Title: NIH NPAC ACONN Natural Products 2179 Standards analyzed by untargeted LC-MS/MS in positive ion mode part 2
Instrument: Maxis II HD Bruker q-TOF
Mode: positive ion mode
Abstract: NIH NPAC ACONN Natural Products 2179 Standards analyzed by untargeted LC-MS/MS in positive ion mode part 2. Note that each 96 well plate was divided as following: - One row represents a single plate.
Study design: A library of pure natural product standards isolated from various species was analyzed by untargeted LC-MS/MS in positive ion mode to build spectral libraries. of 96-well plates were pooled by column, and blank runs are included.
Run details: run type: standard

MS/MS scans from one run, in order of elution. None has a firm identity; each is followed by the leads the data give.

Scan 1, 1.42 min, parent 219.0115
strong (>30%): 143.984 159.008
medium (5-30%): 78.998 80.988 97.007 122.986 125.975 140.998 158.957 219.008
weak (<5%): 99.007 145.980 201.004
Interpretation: Likely inorganic or metal-containing ion. A better scan would help confirm this.

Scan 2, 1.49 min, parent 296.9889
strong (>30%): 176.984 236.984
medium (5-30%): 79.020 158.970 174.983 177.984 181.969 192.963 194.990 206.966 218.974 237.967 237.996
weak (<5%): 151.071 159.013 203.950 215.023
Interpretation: Likely inorganic or metal-containing ion.

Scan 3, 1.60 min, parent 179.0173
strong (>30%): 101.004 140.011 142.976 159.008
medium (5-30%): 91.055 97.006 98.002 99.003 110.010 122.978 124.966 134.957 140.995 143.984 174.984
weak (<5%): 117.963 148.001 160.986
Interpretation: Best ion formula, uncertain: C4H12NaO2S2+. A better scan would help confirm this. Much of the strong signal is not assigned to this ion.

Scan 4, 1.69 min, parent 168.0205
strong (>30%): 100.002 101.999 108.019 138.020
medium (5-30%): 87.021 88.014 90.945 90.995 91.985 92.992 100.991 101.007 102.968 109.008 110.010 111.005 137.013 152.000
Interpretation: Likely magnesium adduct ion: MgC5H8N2OS+.

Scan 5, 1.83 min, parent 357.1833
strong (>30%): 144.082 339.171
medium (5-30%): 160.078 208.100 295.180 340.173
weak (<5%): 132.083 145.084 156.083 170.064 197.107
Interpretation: Mass differences fit H2O to 339.171. Fragments: 339.171 C20H23N2O3+, 295.180 C19H23N2O+, 197.107 C13H13N2+, 160.078 C10H10NO+, 144.082 C10H10N+, 132.083 C9H10N+. Best ion formula, uncertain: C20H25N2O4+.

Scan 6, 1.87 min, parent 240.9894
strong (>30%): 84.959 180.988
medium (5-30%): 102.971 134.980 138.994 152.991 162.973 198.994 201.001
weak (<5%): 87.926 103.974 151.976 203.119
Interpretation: Likely inorganic or metal-containing ion.

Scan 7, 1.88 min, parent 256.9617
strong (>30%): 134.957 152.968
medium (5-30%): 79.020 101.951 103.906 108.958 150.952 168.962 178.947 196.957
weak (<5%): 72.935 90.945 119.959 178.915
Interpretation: Likely inorganic or metal-containing ion.

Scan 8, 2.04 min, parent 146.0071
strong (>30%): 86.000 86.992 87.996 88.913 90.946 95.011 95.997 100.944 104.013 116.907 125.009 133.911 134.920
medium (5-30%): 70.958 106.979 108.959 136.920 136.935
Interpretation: Likely inorganic or metal-containing ion. A better scan would help confirm this.

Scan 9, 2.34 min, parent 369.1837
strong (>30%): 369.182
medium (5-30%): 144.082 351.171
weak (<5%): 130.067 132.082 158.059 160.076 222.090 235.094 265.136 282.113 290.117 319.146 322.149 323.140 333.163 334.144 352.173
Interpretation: Mass differences fit H2O to 351.171, H2O + NH3 to 334.144, 2 H2O to 333.163, C2H6O to 323.140. Fragments: 351.171 C21H23N2O3+, 265.136 C17H17N2O+, 160.076 C10H10NO+, 144.082 C10H10N+. [M+H]+ of C21H24N2O4, probably 2,7-dihydroxyapogeissoschizine, CC=C1CN2CCC3(O)c4ccccc4N4C=C(C(=O)OC)C1CC2C43O.
Chance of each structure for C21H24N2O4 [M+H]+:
- 2,7-dihydroxyapogeissoschizine, CC=C1CN2CCC3(O)c4ccccc4N4C=C(C(=O)OC)C1CC2C43O, p=75%
- something else, p=25%

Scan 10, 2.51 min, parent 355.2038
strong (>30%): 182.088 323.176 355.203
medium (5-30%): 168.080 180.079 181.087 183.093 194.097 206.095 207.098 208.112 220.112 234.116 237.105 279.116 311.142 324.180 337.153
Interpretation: Mass differences fit CH4O to 323.176. Best ion formula, uncertain: C21H27N2O3+.

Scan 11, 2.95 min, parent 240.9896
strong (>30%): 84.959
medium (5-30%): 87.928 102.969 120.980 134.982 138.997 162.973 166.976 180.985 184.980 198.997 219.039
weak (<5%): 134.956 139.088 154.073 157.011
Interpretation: Likely inorganic or metal-containing ion.

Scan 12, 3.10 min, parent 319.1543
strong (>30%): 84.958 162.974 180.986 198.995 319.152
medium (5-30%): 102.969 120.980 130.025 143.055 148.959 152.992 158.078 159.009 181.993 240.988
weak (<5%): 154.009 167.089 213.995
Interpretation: Best ion formula, uncertain: C16H24NaO5+. A better scan would help confirm this. Much of the strong signal is not assigned to this ion.

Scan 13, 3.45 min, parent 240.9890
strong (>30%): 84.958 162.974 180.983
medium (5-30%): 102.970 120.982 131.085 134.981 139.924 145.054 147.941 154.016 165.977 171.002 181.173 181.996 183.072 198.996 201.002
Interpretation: Likely inorganic or metal-containing ion.

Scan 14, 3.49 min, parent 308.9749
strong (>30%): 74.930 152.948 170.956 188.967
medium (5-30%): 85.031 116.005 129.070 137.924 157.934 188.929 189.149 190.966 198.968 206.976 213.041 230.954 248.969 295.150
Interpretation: Likely inorganic or metal-containing ion.

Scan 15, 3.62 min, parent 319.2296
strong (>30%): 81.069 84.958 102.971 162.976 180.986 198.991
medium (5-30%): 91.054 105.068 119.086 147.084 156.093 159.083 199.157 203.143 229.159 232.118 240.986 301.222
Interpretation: Main product ions: 119.086 C9H11+, 91.054 C7H7+, 81.069 C6H9+. Best ion formula, uncertain: C20H31O3+. Much of the strong signal is not assigned to this ion.

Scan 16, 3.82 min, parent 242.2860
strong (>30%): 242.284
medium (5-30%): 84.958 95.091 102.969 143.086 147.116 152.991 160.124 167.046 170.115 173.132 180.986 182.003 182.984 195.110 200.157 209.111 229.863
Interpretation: Best ion formula, uncertain: C16H36N+. A better scan would help confirm this.

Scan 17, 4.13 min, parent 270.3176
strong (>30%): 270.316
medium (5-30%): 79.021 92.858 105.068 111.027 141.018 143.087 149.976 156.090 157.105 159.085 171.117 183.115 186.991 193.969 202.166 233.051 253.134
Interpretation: Best ion formula, uncertain: C18H40N+. A better scan would help confirm this.

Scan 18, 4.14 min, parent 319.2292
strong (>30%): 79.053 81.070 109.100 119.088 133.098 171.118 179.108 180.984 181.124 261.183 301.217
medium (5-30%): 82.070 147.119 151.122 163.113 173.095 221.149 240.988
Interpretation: Mass differences fit H2O to 301.217. Best ion formula, uncertain: C20H31O3+.

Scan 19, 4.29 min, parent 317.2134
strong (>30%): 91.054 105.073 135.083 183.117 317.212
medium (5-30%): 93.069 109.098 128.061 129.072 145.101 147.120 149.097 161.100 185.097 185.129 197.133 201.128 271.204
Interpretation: Main product ions: 271.204 C19H27O+, 197.133 C15H17+, 185.097 C13H13O+, 183.117 C14H15+, 93.069 C7H9+, 91.054 C7H7+. Best ion formula, uncertain: C20H29O3+.

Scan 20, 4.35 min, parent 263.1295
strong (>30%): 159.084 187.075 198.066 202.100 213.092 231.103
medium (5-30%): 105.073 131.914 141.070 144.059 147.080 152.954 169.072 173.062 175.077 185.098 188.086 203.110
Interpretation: Mass differences fit CH4O to 231.103, C2H4O2 to 203.110. Likely formula C15H18O4 ([M+H]+, ion C15H19O4+).

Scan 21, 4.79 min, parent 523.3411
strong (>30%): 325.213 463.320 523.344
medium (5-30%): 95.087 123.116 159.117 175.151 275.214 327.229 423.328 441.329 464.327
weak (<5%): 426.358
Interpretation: Mass differences fit C2H4O2 to 463.320. Best ion formula, uncertain: C31H48NaO5+.

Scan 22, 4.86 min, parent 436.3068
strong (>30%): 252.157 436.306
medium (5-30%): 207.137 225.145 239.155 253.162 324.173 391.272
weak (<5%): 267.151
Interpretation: Fragments: 252.157 C12H23NNaO3+, 225.145 C11H22NaO3+. Best ion formula, uncertain: C23H43NNaO5+.

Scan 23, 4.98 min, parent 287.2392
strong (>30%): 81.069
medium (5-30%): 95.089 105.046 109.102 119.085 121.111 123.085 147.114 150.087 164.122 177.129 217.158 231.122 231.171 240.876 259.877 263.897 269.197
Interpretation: Assigned ions: 109.102 C8H13+, 81.069 C6H9+. Best ion formula, uncertain: C20H31O+. Much of the strong signal is not assigned to this ion.

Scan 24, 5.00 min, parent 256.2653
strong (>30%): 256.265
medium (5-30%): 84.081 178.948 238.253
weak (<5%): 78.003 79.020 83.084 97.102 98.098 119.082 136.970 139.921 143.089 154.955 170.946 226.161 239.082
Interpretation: Mass differences fit H2O to 238.253. Best ion formula, uncertain: C16H34NO+. A better scan would help confirm this.

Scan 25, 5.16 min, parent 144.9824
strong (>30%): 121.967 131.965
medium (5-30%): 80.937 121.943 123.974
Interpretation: Best ion formula, uncertain: C5H2N2NaS+. A better scan would help confirm this. Much of the strong signal is not assigned to this ion.
